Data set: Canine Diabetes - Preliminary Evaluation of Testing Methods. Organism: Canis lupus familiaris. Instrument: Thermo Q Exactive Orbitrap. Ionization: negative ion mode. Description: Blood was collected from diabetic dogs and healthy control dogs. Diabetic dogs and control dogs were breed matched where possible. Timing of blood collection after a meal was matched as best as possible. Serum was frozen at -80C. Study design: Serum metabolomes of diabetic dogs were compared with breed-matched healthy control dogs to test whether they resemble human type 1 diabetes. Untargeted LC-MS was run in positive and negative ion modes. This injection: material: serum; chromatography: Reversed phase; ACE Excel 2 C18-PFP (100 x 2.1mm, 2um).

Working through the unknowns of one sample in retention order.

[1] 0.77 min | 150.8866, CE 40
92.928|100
Reads as inorganic or metal-containing ion. A better scan would help confirm this.

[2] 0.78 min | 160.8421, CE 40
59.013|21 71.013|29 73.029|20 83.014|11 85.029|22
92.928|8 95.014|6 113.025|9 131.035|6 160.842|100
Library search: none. No confident formula.

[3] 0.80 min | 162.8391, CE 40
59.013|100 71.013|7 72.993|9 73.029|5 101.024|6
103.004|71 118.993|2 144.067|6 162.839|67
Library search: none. No confident formula. The spectrum may be mixed.

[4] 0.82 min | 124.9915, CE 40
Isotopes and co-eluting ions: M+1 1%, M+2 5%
78.919|2 79.957|48 84.951|2 94.980|41 [CH3O3S-] 106.981|10 [C2H3O3S-]
122.976|2 124.992|100 [precursor]
[M-H]- of C2H6O4S, probably Isethionic acid, O=S(=O)(O)CCO. Class: Organic sulfonic acids and derivatives.
Candidates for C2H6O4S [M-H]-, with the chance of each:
  Isethionic acid, O=S(=O)(O)CCO: 88%
  something else: 12%

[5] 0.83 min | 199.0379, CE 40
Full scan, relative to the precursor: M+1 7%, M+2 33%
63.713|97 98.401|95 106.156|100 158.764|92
Reads as inorganic or metal-containing ion. A better scan would help confirm this.

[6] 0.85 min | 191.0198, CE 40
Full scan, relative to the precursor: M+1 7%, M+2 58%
57.034|60 [C3H5O-] 59.013|14 [C2H3O2-] 67.018|32 [C4H3O-] 71.013|100 [C3H3O2-] 72.993|8 [C2HO3-]
85.029|50 [C4H5O2-] 87.008|10 [C3H3O3-] 99.009|58 [C4H3O3-] 111.009|9 [C5H3O3-] 129.019|59 [C5H5O4-]
Tentatively Citric acid, O=C(O)CC(O)(CC(=O)O)C(=O)O (C6H8O7, [M-H]-).
Candidates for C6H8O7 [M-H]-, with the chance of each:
  Citric acid, O=C(O)CC(O)(CC(=O)O)C(=O)O: 66%
  Glucaro-1,4-lactone, O=C1OC(C(O)C(=O)O)C(O)C1O: 5%
  something else: 29%

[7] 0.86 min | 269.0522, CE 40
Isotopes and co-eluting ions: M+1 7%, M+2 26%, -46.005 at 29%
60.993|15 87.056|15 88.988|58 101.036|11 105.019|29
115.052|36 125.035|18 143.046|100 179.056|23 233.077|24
The ion is C8H13O10-. A better scan would help confirm this. Some main peaks are unassigned, so the spectrum may be mixed.

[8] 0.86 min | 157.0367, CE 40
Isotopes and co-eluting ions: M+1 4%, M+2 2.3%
59.025|9 60.993|11 [CHO3-] 71.025|20 [C2H3N2O-] 72.993|5 [C2HO3-] 84.990|13
88.988|50 96.960|26 97.004|100 [C3HN2O2-] 114.031|88 [C3H4N3O2-] 128.901|27
Tentatively Allantoin, NC(=O)NC1N=C(O)N=C1O (C4H6N4O3, [M-H]-).
Candidates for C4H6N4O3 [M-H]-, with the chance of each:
  Allantoin, NC(=O)NC1N=C(O)N=C1O: 51%
  6-amino-5-nitroso-1,3-diazinane-2,4-dione, NC1NC(=O)NC(=O)C1N=O: 4%
  (5-hydroxy-2-oxo-1H-imidazol-3-yl)urea, NC(=O)Nn1cc(O)[nH]c1=O: 3%
  something else: 42%

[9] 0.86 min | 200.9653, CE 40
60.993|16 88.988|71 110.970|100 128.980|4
Reads as inorganic or metal-containing ion. The spectrum may be mixed.

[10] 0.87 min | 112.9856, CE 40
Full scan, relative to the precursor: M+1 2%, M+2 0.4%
68.995|100 [CF3-] 112.986|4 [precursor]
[M-H]- of C2HF3O2, probably Trifluoroacetic acid, O=C(O)C(F)(F)F. Class: Carboxylic acids and derivatives.
Candidates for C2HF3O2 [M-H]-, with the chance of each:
  Trifluoroacetic acid, O=C(O)C(F)(F)F: 82%
  something else: 18%

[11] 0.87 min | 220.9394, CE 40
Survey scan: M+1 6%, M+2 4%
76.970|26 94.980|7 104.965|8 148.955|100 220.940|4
Reads as inorganic or metal-containing ion.

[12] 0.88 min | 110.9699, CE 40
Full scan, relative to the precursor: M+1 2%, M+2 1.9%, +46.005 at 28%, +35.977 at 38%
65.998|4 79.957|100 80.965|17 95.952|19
Reads as inorganic or metal-containing ion.

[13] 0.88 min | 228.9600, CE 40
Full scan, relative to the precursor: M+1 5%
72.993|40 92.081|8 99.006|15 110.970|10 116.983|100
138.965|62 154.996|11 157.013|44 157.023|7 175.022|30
Reads as inorganic or metal-containing ion. A better scan would help confirm this.

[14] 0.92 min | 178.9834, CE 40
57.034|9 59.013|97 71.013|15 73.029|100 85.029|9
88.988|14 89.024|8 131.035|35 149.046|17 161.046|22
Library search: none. No confident formula. The spectrum may be mixed.

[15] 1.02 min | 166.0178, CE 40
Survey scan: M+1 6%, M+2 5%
79.957|78 80.965|13 [HO3S-] 96.960|11 [HO4S-] 100.040|5 [C4H6NO2-] 102.056|5 [C4H8NO2-]
106.981|29 [C2H3O3S-] 124.008|7 [C2H6NO3S-] 136.933|3 138.930|7 166.018|100 [precursor]
Tentatively N-Acetyltaurine, CC(=O)NCCS(=O)(=O)O (C4H9NO4S, [M-H]-). Class: Organic sulfonic acids and derivatives.
Candidates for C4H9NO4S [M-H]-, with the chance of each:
  N-Acetyltaurine, CC(=O)NCCS(=O)(=O)O: 70%
  something else: 30%
